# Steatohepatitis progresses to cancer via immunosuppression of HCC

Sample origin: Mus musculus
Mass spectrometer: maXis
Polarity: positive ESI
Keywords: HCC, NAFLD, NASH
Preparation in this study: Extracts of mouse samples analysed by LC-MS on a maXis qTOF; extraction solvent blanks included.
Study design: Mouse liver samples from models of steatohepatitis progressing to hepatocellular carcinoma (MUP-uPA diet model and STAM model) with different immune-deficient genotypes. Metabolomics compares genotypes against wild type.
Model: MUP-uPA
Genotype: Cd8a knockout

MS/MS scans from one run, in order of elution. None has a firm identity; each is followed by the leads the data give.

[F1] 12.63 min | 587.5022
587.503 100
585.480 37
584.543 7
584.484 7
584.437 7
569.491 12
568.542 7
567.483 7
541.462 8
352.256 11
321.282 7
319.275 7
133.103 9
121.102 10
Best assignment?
Best ion formula, uncertain: C38H67O4+. This scan alone may not settle the call.

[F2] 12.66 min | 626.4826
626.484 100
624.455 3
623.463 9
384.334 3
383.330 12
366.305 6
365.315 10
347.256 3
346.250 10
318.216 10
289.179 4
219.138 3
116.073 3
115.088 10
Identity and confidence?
Low-mass fragments fit 115.088 C5H11N2O+.

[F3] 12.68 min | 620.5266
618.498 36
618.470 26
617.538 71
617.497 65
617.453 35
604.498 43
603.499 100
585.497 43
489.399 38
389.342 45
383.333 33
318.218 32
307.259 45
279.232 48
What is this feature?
Best ion formula, uncertain: C38H70NO5+.

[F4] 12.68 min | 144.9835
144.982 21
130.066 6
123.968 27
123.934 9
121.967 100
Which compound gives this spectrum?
Best ion formula, uncertain: C5H2N2NaS+. Much of the strong signal is not assigned to this ion.

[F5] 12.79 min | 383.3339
383.334 100 precursor
365.314 6
271.204 9 C19H27O+ (C8H16 lost)
213.166 8 C16H21+ (C11H22O lost)
201.135 6
189.167 8
177.129 20 C12H17O+
175.118 7
160.088 8
149.097 9 C10H13O+
135.117 10 C10H15+
110.072 8
109.064 7 C7H9O+
95.089 6
Identity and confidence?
Best ion formula, uncertain: C27H43O+. This scan alone may not settle the call.
Structure candidates, most likely first: alfacalcidol, C=C1C(=CC=C2CCCC3(C)C2CCC3C(C)CCCC(C)C)CC(O)CC1O as [M+H-H2O]+ 0.08; CC(C)CCCC(C)C1CC=C2C3=C(CCC21C)C1(C)CCC(=O)CC1CC3 as [M+H]+ 0.07; CC(C)CCCC(C)C1CCC2=C3CC=C4CC(=O)CCC4(C)C3CCC21C as [M+H]+ 0.04; none of these 0.81

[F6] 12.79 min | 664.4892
664.488 25 precursor
662.552 11
662.487 5
661.497 21
607.380 5
525.480 17
524.475 30
523.474 100 C33H63O4+ (C2H8NO4P lost)
307.261 7
299.260 9 C18H35O3+
268.267 7 C17H34NO+
225.227 6
109.101 5 C8H13+
95.085 8 C7H11+
Annotation?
Best ion formula, uncertain: C35H71NO8P+. Class: Glycerophospholipids.

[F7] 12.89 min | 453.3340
453.335 100 precursor
451.299 1
426.402 1
388.226 1
361.341 1
284.296 1
281.259 1
249.258 2 C18H33+
228.065 1
197.191 1
189.045 1
188.044 4
187.039 30 C11H7O3+
187.010 2
Annotation?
Best ion formula, uncertain: C30H45O3+. This scan alone may not settle the call.

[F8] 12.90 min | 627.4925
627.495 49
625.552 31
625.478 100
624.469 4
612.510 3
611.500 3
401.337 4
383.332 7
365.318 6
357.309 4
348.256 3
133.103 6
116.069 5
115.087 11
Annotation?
Best ion formula, uncertain: C38H68NaO5+. This scan alone may not settle the call.

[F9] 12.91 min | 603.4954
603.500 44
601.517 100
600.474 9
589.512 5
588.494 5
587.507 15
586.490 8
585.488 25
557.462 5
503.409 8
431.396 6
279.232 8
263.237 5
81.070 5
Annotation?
Ion formula C38H67O5+; adduct and structure open. This scan alone may not settle the call.

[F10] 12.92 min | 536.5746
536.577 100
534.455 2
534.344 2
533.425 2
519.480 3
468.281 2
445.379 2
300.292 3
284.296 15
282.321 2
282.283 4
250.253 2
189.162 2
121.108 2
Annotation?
Best ion formula, uncertain: C36H74NO+. This scan alone may not settle the call.

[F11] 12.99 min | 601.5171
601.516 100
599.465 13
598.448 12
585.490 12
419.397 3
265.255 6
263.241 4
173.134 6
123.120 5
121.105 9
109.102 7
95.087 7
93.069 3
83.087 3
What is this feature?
Best ion formula, uncertain: C39H69O4+. This scan alone may not settle the call.

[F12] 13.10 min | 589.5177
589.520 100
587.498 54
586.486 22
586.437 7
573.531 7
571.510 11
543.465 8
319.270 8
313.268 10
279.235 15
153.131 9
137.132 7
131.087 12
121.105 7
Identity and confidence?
Best ion formula, uncertain: C38H69O4+. This scan alone may not settle the call.

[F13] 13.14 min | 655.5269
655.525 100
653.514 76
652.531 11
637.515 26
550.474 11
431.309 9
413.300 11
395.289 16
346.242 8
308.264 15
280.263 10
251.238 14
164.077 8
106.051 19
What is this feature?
Ion C37H71N2O7+, likely [M+H]+ of C37H70N2O7; structure open.

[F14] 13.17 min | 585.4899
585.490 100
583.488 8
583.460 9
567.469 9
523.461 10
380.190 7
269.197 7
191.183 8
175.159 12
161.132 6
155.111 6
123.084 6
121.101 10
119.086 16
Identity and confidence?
Ion formula C38H65O4+; adduct and structure open. This scan alone may not settle the call.

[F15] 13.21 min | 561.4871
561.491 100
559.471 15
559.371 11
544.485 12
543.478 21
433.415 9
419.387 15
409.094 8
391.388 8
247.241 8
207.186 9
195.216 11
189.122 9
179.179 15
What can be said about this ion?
Best ion formula, uncertain: C36H65O4+. This scan alone may not settle the call.

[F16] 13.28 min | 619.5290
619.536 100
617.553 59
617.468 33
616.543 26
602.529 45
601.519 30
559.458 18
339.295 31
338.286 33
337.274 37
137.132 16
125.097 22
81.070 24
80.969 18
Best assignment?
Best ion formula, uncertain: C39H71O5+. Much of the strong signal is not assigned to this ion.

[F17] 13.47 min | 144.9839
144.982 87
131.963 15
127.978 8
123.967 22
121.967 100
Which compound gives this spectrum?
Best ion formula, uncertain: C5H2N2NaS+. This scan alone may not settle the call. Much of the strong signal is not assigned to this ion.

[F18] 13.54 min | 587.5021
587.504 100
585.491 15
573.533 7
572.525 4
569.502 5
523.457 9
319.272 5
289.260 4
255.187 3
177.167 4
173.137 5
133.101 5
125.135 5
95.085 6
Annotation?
Best ion formula, uncertain: C38H67O4+. This scan alone may not settle the call.

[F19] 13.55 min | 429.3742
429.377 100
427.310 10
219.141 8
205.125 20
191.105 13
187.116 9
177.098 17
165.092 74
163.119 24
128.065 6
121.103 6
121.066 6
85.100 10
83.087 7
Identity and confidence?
Ion formula C29H49O2+; adduct and structure open.

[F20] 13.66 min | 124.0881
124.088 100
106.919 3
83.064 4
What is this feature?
Ion formula C6H10N3+; adduct and structure open. This scan alone may not settle the call.

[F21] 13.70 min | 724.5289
724.532 100 precursor
721.465 11
584.513 24
583.507 23 C39H67O3+ (C2H8NO4P lost)
484.281 15 C25H43NO6P+
392.287 9
365.264 10
364.263 48
362.281 18
361.278 53
140.070 9 C7H10NO2+
129.074 9
105.070 8 C8H9+
97.102 12 C7H13+
What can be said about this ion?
Ion C41H75NO7P+, likely [M+H]+ of C41H74NO7P; structure open. Class: Glycerophospholipids.

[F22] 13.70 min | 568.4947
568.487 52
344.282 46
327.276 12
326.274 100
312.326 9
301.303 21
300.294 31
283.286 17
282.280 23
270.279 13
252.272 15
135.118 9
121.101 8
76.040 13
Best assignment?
Low-mass fragments fit 135.118 C10H15+, 76.040 C2H6NO2+.

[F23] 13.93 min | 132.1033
132.103 100 precursor
100.513 12
87.097 6
86.095 65 C5H12N+ (CH2O2 lost)
Which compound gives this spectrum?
Ion C6H14NO2+, likely [M+H]+ of C6H13NO2; structure open. Class: Carboxylic acids and derivatives. This scan alone may not settle the call.
Structure candidates for C6H13NO2 [M+H]+, most likely first: Leucine, CC(C)CC(N)C(=O)O 0.45; Isoleucine, CCC(C)C(N)C(=O)O 0.07; none of these 0.48

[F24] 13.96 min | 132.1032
132.103 99 precursor
121.960 6
115.964 4
111.022 6
106.014 7
86.097 100 C5H12N+ (CH2O2 lost)
What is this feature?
Ion C6H14NO2+, likely [M+H]+ of C6H13NO2; structure open. Class: Carboxylic acids and derivatives.
Structure candidates for C6H13NO2 [M+H]+, most likely first: Isoleucine, CCC(C)C(N)C(=O)O 0.30; Leucine, CC(C)CC(N)C(=O)O 0.04; none of these 0.66

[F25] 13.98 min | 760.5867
760.584 45 precursor
758.572 3
758.509 2
757.569 9
756.554 4
698.489 3
467.305 3
186.082 2
185.080 8
184.076 100 C12H10NO+
148.007 3
146.984 3
125.000 4
101.071 3
What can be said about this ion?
Ion C42H83NO8P+, likely [M+H]+ of C42H82NO8P; structure open. Class: Glycerophospholipids.

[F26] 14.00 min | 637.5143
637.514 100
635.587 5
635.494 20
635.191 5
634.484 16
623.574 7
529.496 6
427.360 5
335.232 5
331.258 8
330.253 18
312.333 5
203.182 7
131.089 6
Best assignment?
Best ion formula, uncertain: C40H70NaO4+. Another ion of the same compound would help confirm this.

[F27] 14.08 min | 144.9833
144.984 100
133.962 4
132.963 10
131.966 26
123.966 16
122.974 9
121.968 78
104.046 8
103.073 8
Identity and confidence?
Best ion formula, uncertain: C5H2N2NaS+. This scan alone may not settle the call. Much of the strong signal is not assigned to this ion.

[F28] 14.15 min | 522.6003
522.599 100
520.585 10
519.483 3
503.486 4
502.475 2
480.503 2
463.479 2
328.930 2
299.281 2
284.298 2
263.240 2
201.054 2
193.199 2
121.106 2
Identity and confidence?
Best ion formula, uncertain: C36H76N+.

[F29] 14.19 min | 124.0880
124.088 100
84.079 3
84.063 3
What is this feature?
Best ion formula, uncertain: C6H10N3+. May be an in-source fragment.
